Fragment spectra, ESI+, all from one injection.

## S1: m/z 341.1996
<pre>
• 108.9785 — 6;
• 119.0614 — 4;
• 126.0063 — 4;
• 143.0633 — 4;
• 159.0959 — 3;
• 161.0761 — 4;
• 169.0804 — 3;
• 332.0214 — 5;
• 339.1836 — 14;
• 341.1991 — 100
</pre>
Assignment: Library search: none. Formula: undetermined. Observed at 258 s.

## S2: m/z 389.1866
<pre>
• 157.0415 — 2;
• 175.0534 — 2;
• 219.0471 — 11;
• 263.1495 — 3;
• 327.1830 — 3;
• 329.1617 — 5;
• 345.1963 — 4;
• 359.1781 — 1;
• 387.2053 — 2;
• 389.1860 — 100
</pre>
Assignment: Tentative composition C24H25N2O3+. This scan alone may not settle the call. Observed at 261 s.

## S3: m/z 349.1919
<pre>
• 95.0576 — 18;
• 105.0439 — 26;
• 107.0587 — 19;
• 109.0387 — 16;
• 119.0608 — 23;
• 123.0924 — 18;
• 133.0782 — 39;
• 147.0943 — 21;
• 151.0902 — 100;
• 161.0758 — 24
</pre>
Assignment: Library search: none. Formula: undetermined. Small ions: 119.0608 C7H7N2+. Observed at 262 s.

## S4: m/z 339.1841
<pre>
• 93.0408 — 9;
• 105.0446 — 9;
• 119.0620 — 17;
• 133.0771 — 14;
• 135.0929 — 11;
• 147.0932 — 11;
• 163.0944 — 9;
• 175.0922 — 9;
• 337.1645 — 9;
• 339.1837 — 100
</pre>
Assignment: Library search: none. Formula: undetermined. Small ions: 105.0446 C6H5N2+. Observed at 267 s.

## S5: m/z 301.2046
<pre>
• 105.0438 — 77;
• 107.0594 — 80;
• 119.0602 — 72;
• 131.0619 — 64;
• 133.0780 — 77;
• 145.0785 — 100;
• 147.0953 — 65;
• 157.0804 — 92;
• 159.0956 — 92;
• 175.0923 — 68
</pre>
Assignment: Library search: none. Formula: undetermined. Observed at 268 s.

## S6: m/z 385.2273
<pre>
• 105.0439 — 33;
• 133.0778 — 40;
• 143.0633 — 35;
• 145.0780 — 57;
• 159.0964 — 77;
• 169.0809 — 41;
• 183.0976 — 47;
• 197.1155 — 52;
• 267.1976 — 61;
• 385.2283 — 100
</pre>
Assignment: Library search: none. Formula: undetermined. Observed at 270 s.

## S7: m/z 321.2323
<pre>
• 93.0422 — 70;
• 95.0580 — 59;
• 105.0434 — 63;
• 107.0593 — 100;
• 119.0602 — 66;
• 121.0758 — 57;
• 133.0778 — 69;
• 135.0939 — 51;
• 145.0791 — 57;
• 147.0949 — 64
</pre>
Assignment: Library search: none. Formula: undetermined. Small ions: 121.0758 C7H9N2+, 119.0602 C7H7N2+. Observed at 273 s.

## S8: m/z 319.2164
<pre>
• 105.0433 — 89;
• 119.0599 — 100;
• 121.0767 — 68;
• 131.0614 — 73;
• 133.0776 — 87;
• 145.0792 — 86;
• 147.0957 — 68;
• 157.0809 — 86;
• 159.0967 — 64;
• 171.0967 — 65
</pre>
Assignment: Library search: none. Formula: undetermined. Small ions: 119.0599 C7H7N2+. Observed at 275 s.

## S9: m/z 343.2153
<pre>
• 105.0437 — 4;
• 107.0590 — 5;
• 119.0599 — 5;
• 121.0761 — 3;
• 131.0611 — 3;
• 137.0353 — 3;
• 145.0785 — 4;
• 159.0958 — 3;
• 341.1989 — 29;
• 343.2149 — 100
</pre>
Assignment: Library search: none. Formula: undetermined. Small ions: 121.0761 C7H9N2+, 119.0599 C7H7N2+. Observed at 277 s.

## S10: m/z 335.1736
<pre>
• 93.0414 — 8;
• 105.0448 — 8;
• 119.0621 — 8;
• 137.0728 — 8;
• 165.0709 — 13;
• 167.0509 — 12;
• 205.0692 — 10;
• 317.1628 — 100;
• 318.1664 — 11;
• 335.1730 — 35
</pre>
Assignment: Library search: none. Formula: undetermined. Neutral losses: H2O to 317.1628. Small ions: 105.0448 C6H5N2+. Observed at 278 s.

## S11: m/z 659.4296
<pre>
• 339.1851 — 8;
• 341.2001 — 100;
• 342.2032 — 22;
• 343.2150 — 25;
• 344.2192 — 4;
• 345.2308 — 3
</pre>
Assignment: Tentative composition C40H60NaO6+. This ion alone may not settle the call. Much of the strong signal is not assigned to this ion. Observed at 284 s.

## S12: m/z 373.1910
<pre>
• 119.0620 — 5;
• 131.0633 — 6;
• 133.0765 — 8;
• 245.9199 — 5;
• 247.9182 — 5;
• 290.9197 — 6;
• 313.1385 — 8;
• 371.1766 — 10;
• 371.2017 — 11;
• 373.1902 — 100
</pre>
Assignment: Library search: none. Formula: undetermined. Small ions: 133.0765 C8H9N2+. Observed at 286 s.

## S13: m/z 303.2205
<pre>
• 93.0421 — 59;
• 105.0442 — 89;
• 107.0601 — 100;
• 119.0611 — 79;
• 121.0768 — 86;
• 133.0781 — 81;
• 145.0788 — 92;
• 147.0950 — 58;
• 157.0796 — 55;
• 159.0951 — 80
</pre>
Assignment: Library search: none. Formula: undetermined. Observed at 289 s.

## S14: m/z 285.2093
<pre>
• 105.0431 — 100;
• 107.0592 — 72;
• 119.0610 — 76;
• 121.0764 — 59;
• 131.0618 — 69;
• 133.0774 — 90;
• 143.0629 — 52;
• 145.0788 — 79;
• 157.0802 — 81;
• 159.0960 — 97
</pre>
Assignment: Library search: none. Formula: undetermined. Small ions: 121.0764 C7H9N2+, 119.0610 C7H7N2+. Observed at 294 s.

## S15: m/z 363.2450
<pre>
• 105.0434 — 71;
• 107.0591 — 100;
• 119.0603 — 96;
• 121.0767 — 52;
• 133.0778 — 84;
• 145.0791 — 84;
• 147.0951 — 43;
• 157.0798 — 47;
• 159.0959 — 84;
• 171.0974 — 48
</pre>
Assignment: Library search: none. Formula: undetermined. Small ions: 119.0603 C7H7N2+. Observed at 295 s.

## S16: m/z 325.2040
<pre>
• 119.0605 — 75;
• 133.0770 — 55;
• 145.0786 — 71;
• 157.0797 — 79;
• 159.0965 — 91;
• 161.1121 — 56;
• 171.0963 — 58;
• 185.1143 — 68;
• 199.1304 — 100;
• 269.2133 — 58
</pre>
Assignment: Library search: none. Formula: undetermined. Small ions: 119.0605 C7H7N2+. Observed at 302 s.

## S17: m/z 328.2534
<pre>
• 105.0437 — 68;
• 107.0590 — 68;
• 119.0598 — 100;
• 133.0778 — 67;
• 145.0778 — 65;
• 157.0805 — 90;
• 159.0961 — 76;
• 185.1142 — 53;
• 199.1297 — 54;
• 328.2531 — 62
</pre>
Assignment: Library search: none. Formula: undetermined. Small ions: 119.0598 C7H7N2+. Observed at 305 s.

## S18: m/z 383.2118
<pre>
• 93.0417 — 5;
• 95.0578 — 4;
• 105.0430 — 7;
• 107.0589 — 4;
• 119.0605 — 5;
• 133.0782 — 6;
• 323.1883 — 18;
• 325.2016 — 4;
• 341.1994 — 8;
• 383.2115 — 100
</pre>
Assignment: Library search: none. Formula: undetermined. Neutral losses: C2H2O to 341.1994. Small ions: 119.0605 C7H7N2+. Observed at 306 s.

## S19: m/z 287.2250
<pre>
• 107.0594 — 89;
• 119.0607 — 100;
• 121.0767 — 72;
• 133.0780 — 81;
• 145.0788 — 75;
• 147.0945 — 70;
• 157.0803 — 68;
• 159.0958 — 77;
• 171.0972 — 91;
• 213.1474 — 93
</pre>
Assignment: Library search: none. Formula: undetermined. Small ions: 119.0607 C7H7N2+. Observed at 306 s.

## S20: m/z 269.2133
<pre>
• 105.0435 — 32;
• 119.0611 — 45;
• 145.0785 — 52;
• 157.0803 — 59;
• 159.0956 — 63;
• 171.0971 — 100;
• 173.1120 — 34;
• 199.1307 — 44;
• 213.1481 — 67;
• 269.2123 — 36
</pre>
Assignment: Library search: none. Formula: undetermined. Observed at 307 s.

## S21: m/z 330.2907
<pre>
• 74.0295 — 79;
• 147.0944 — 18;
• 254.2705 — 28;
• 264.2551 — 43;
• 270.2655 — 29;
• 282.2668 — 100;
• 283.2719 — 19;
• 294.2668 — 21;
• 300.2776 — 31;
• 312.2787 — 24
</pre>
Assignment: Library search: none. Formula: undetermined. Neutral losses: H2O to 312.2787. Observed at 309 s.

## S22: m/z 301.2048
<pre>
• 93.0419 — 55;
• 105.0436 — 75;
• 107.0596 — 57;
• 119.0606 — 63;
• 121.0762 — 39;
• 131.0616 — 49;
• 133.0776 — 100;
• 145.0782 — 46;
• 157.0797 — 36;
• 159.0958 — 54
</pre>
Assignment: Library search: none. Formula: undetermined. Observed at 313 s.

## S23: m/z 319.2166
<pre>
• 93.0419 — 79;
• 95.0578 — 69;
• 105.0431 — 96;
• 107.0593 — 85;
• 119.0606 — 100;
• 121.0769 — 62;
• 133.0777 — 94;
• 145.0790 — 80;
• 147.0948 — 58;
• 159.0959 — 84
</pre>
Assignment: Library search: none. Formula: undetermined. Small ions: 119.0606 C7H7N2+. Observed at 318 s.

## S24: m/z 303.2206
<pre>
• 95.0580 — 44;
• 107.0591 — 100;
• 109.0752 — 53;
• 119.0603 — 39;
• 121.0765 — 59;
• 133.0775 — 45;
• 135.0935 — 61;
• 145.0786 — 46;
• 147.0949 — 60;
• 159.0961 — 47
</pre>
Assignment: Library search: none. Formula: undetermined. Observed at 321 s.

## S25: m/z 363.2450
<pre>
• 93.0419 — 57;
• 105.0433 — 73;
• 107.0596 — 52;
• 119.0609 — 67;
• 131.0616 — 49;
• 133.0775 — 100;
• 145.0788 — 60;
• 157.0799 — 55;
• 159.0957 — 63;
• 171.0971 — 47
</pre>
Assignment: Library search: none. Formula: undetermined. Small ions: 119.0609 C7H7N2+. Observed at 324 s.

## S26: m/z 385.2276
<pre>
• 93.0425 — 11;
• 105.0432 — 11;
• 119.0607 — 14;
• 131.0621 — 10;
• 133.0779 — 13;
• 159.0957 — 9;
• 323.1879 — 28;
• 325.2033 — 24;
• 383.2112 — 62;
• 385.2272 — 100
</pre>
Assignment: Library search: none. Formula: undetermined. Small ions: 119.0607 C7H7N2+. Observed at 325 s.

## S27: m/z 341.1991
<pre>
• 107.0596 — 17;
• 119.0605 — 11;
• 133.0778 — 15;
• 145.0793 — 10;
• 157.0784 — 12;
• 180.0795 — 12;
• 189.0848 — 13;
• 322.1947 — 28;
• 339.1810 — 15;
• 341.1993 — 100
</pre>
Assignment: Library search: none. Formula: undetermined. Small ions: 119.0605 C7H7N2+. Observed at 331 s.

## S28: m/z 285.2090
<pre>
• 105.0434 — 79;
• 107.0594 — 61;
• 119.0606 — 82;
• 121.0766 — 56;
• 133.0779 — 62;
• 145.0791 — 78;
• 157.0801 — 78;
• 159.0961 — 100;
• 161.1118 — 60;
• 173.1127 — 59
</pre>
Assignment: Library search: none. Formula: undetermined. Small ions: 121.0766 C7H9N2+, 119.0606 C7H7N2+. Observed at 334 s.

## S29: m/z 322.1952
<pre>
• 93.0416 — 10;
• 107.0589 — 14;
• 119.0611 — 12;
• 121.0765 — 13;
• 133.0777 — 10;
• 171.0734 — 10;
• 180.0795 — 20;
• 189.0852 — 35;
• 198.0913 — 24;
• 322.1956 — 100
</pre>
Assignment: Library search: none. Formula: undetermined. Small ions: 121.0765 C7H9N2+. Observed at 336 s.

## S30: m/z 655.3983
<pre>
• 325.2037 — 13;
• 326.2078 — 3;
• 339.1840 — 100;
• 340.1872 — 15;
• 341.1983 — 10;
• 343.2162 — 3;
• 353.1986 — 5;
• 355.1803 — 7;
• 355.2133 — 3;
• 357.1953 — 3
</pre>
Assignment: Tentative composition C40H56NaO6+. Much of the strong signal is not assigned to this ion. Observed at 341 s.

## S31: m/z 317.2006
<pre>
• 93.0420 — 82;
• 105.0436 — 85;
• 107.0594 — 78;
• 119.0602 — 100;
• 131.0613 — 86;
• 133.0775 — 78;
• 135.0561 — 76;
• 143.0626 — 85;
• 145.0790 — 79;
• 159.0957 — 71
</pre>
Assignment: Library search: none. Formula: undetermined. Small ions: 119.0602 C7H7N2+. Observed at 342 s.

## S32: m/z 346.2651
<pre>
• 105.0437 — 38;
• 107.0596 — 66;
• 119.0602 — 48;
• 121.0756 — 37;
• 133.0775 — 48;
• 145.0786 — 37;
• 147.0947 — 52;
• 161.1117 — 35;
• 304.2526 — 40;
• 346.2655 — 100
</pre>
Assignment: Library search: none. Formula: undetermined. Small ions: 121.0756 C7H9N2+, 119.0602 C7H7N2+. Observed at 344 s.

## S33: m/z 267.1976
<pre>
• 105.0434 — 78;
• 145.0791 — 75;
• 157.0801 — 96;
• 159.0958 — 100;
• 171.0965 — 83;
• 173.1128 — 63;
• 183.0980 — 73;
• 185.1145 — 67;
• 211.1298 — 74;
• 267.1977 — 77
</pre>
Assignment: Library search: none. Formula: undetermined. Observed at 350 s.

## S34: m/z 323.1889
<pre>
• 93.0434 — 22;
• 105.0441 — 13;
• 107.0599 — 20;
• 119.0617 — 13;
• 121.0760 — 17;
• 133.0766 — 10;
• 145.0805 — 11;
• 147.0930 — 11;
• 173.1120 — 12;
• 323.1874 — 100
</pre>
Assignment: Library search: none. Formula: undetermined. Small ions: 121.0760 C7H9N2+, 107.0599 C6H7N2+, 105.0441 C6H5N2+. Observed at 356 s.

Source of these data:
Source: Sarcophyton glaucum
Mass spectrometer: maXis
Genotype: clade F
Method: C18 reverse phase, ESI positive, maXis
Latitude and longitude as deposited: 7.70 N, 134.56 E
Extract: dichloromethane-methanol (1:1)
Material: soft coral tissue, dried
Study: Sarcophyton coral samples from Palau
Keywords: coral
Repository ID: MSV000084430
